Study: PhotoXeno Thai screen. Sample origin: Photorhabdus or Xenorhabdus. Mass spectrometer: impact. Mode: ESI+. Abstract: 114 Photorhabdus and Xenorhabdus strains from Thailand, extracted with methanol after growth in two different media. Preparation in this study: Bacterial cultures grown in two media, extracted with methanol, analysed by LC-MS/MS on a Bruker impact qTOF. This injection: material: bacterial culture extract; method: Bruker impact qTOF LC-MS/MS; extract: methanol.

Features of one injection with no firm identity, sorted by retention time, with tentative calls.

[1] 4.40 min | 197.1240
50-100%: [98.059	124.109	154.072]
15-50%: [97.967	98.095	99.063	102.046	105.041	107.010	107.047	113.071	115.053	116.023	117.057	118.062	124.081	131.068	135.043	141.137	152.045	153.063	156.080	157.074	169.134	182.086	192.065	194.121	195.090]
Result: Small ions: 141.137 C8H17N2+, 98.095 C6H12N+.

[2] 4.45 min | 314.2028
50-100%: [98.095 [C6H12N+]	112.111 [C7H14N+]	131.048 [C9H7O+]	144.080 [C10H10N+]	155.117 [C8H15N2O+]	201.123 [C9H17N2O3+]]
15-50%: [116.070 [C5H10NO2+]	125.023 [C6H5O3+]	156.121	165.067 [C8H9N2O2+]	169.134 [C9H17N2O+]	197.129 [C10H17N2O2+]	211.076	254.118	272.129]
4-15%: [103.054 [C8H7+]	110.070 [C5H8N3+]	118.085 [C5H12NO2+]	120.080 [C8H10N+]	124.074 [C7H10NO+]	141.137 [C8H17N2+]	150.054 [C8H8NO2+]	152.070 [C8H10NO2+]	183.081	202.127	229.086	255.148	300.122]
Result: The ion is C15H28N3O4+. Class: Carboxylic acids and derivatives. This scan alone may not settle the call.

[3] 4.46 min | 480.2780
50-100%: [155.081 [C7H11N2O2+]	337.223]
15-50%: [116.069 [C5H10NO2+]	127.086 [C6H11N2O+]	183.149 [C10H19N2O+]	211.144 [C11H19N2O2+]	240.170 [C12H22N3O2+]	252.134	365.219 [C18H29N4O4+]	480.282 [precursor]]
4-15%: [110.070 [C5H8N3+]	120.079 [C8H10N+]	156.082	184.152	213.124	228.113 [C13H14N3O+]	253.137	268.165	326.207	338.227	366.221	383.228 [C18H31N4O5+]]
0-4%: [224.139]
Result: Tentatively CCC(C)C(NC(=O)C1CCCN1C(=O)CNC(=O)C1CCCN1)C(=O)N1CCCC1C(=O)O or a related isomer (C23H37N5O6, [M+H]+). Class: Polypeptides.
Possible structures for C23H37N5O6 [M+H]+ (probability): CCC(C)C(NC(=O)C1CCCN1C(=O)CNC(=O)C1CCCN1)C(=O)N1CCCC1C(=O)O, p=0.55 | CC(C)CC(NC(=O)C1CCCN1C(=O)CNC(=O)C1CCCN1)C(=O)N1CCCC1C(=O)O (in silico), p=0.03 | other, p=0.42

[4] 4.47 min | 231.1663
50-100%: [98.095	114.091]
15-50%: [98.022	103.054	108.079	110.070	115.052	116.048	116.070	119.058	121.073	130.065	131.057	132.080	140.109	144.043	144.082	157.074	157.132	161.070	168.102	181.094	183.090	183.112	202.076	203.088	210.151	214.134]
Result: Candidate ion formulas, none certain: C11H23N2O3+ 0.10. Small ions: 98.095 C6H12N+.

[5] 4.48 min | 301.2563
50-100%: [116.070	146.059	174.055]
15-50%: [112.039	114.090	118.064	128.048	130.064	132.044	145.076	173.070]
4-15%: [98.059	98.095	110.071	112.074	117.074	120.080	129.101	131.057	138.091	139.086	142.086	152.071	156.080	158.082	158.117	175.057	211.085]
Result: Small ions: 116.070 C5H10NO2+, 98.095 C6H12N+.

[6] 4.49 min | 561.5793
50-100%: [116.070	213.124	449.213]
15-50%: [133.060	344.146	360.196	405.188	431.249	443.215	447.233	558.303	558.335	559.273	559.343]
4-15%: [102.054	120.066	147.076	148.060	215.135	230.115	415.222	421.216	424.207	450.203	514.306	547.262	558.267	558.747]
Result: Small ions: 116.070 C5H10NO2+, 102.054 C4H8NO2+.

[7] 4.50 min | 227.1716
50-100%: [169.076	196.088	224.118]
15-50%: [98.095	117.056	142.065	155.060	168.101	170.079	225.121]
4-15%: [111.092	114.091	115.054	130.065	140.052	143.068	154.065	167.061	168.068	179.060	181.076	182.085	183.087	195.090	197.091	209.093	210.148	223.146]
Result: Small ions: 98.095 C6H12N+.

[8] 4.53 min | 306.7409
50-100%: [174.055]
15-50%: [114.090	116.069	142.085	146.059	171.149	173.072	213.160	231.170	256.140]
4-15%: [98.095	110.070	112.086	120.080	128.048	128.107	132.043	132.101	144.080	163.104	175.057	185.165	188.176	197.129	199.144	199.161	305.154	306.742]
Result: Small ions: 98.095 C6H12N+.

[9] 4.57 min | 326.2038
50-100%: [111.043 [C6H7O2+]	114.090 [C6H12NO+]	155.070 [C8H11O3+]]
15-50%: [116.070 [C5H10NO2+]	120.081 [C8H10N+]	173.081 [C8H13O4+]	183.149 [C10H19N2O+]	217.108]
4-15%: [95.023 [C4H3N2O+]	96.079 [C6H10N+]	98.058 [C5H8NO+]	101.058	110.070 [C5H8N3+]	115.094	120.056	128.105 [C7H14NO+]	129.102	130.064 [C9H8N+]	139.087 [C7H11N2O+]	142.086 [C7H12NO2+]	144.080 [C10H10N+]	146.060 [C9H8NO+]	151.084 [C8H11N2O+]	154.072	156.076	218.110	245.128 [C14H17N2O2+]	324.227]
Result: Ion C16H28N3O4+, likely [M+H]+ of C16H27N3O4; structure open. This scan alone may not settle the call.

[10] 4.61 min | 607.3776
50-100%: [197.128 [C10H17N2O2+]	213.123 [C10H17N2O3+]	296.197]
15-50%: [169.134 [C9H17N2O+]	395.265	607.380 [precursor]]
4-15%: [116.070 [C5H10NO2+]	198.131	214.127	297.200	312.192	367.270	396.268]
Result: Tentatively CC(C)C(NC(=O)C1CCCN1)C(=O)NC(C(=O)NC(C(=O)N1CCCC1C(=O)N1CCCC1C(=O)O)C(C)C)C(C)C or a related isomer (C30H50N6O7, [M+H]+).
Possible structures for C30H50N6O7 [M+H]+ (probability): CC(C)C(NC(=O)C1CCCN1)C(=O)NC(C(=O)NC(C(=O)N1CCCC1C(=O)N1CCCC1C(=O)O)C(C)C)C(C)C, p=0.65 | CC(C)C(N)C(=O)N1CCCC1C(=O)NC(C(=O)NC(C(=O)N1CCCC1C(=O)N1CCCC1C(=O)O)C(C)C)C(C)C (in silico), p=0.04 | other, p=0.31

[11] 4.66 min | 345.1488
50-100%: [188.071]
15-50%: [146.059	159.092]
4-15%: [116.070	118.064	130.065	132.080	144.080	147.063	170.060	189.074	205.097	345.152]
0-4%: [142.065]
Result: The ion is C14H26NaO8+. Another ion of the same compound would help confirm this. Some main peaks are unassigned, so the spectrum may be mixed.

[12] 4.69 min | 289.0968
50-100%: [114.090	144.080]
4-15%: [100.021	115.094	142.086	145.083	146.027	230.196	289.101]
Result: Candidate ion formulas, none certain: C15H17N2O2S+ 0.25.

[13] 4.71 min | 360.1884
50-100%: [116.070 [C5H10NO2+]	120.080 [C8H10N+]	217.133 [C13H17N2O+]]
15-50%: [245.128 [C14H17N2O2+]	263.139 [C14H19N2O3+]]
4-15%: [121.083	213.123 [C10H17N2O3+]	218.137]
0-4%: [117.073]
Result: Tentatively Pro-Phe-Pro, O=C(NC(Cc1ccccc1)C(=O)N1CCCC1C(=O)O)C1CCCN1 or a related isomer (C19H25N3O4, [M+H]+).
Possible structures for C19H25N3O4 [M+H]+ (probability): Pro-Phe-Pro, O=C(NC(Cc1ccccc1)C(=O)N1CCCC1C(=O)O)C1CCCN1, p=0.58 | Phe-Pro-Pro, NC(Cc1ccccc1)C(=O)N1CCCC1C(=O)N1CCCC1C(=O)O, p=0.08 | other, p=0.34

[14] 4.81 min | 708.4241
50-100%: [213.123 [C10H17N2O3+]	298.176	397.244	496.312]
15-50%: [197.128 [C10H17N2O2+]	199.108 [C9H15N2O3+]	296.197	312.192	427.255	497.316	708.427 [precursor]]
4-15%: [116.070 [C5H10NO2+]	169.134 [C9H17N2O+]	171.113 [C8H15N2O2+]	183.149 [C10H19N2O+]	211.144 [C11H19N2O2+]	214.126	217.118	280.165	299.179	369.250	379.234	395.265	398.247	468.317	478.301	498.318	597.323]
Result: [M+H]+ of C34H57N7O9; probably CC(C)C(NC(=O)C(NC(=O)C1CCCN1C(=O)C(N)C(C)O)C(C)C)C(=O)NC(C(=O)N1CCCC1C(=O)N1CCCC1C(=O)O)C(C)C or a near isomer.
Possible structures for C34H57N7O9 [M+H]+ (probability): CC(C)C(NC(=O)C(NC(=O)C1CCCN1C(=O)C(N)C(C)O)C(C)C)C(=O)NC(C(=O)N1CCCC1C(=O)N1CCCC1C(=O)O)C(C)C, p=0.78 | other, p=0.22

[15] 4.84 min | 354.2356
50-100%: [114.090 [C6H12NO+]	116.070 [C5H10NO2+]	142.086 [C7H12NO2+]	154.158 [C10H20N+]]
15-50%: [98.095 [C6H12N+]	169.133 [C9H17N2O+]	171.113 [C8H15N2O2+]	185.164 [C10H21N2O+]	188.175 [C9H22N3O+]	197.129 [C10H17N2O2+]	199.108 [C9H15N2O3+]	211.181 [C12H23N2O+]	213.123 [C10H17N2O3+]	241.154	298.177 [C14H24N3O4+]]
4-15%: [115.093	120.079 [C8H10N+]	140.070 [C7H10NO2+]	155.161	181.133 [C10H17N2O+]	213.159 [C11H21N2O2+]	227.175 [C12H23N2O2+]	239.176 [C13H23N2O2+]	280.166 [C14H22N3O3+]	296.197 [C15H26N3O3+]	301.261	326.244 [C17H32N3O3+]	340.261]
Result: Ion formula probably C18H32N3O4+.

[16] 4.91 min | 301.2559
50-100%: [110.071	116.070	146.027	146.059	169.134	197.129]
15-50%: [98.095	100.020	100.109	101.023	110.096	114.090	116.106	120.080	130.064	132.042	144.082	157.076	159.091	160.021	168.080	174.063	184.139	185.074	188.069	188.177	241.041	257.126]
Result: Small ions: 116.070 C5H10NO2+, 98.095 C6H12N+.

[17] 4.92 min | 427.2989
50-100%: [99.090 [C5H11N2+]	116.069 [C5H10NO2+]	409.292 [C20H37N6O3+]	427.302 [precursor]]
15-50%: [100.074 [C5H10NO+]	120.080 [C8H10N+]	128.106 [C7H14NO+]	136.075 [C8H10NO+]	141.102 [C7H13N2O+]	142.097 [C6H12N3O+]	142.122 [C8H16NO+]	156.101 [C8H14NO2+]	159.077 [C6H11N2O3+]	169.097 [C8H13N2O2+]	211.144 [C11H19N2O2+]	212.176 [C11H22N3O+]	213.124	230.114	367.271 [C19H35N4O3+]]
4-15%: [98.083	114.090 [C6H12NO+]	170.117 [C9H16NO2+]	183.149 [C10H19N2O+]	195.148 [C11H19N2O+]	237.170 [C12H21N4O+]	245.129	316.165	410.296]
Result: Tentatively leupeptin, CC(=O)NC(CC(C)C)C(=O)NC(CC(C)C)C(=O)NC(C=O)CCCNC(=N)N or a related isomer (C20H38N6O4, [M+H]+). Class: Carboxylic acids and derivatives.
Possible structures for C20H38N6O4 [M+H]+ (probability): leupeptin, CC(=O)NC(CC(C)C)C(=O)NC(CC(C)C)C(=O)NC(C=O)CCCNC(=N)N, p=0.15 | CCC(C)C(NC(=O)C(CC(C)C)NC(C)=O)C(=O)NC1CCCN(C(=N)N)C1O, p=0.04 | other, p=0.81

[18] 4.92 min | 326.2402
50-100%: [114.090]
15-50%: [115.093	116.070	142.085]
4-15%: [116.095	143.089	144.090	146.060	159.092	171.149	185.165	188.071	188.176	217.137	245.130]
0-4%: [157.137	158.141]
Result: Candidate ion formulas, none certain: C17H32N3O3+ 0.22. Small ions: 116.070 C5H10NO2+.

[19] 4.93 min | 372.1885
50-100%: [114.090 [C6H12NO+]	142.085 [C7H12NO2+]	343.283]
15-50%: [116.069 [C5H10NO2+]	128.070 [C6H10NO2+]	132.080 [C9H10N+]	185.165 [C10H21N2O+]	201.140 [C13H17N2+]	213.160 [C11H21N2O2+]	230.196	326.246]
4-15%: [98.095 [C6H12N+]	100.075 [C5H10NO+]	110.071 [C5H8N3+]	115.093	129.101	130.066 [C9H8N+]	136.075 [C8H10NO+]	181.135	209.127 [C11H17N2O2+]	211.106 [C10H15N2O3+]	227.100 [C10H15N2O4+]	229.134 [C14H17N2O+]	257.128 [C15H17N2O2+]	257.152 [C17H21O2+]	275.138 [C15H19N2O3+]	334.764	344.285]
Result: Ion C20H26N3O4+, likely [M+H]+ of C20H25N3O4; structure open. Class: Carboxylic acids and derivatives. This scan alone may not settle the call.
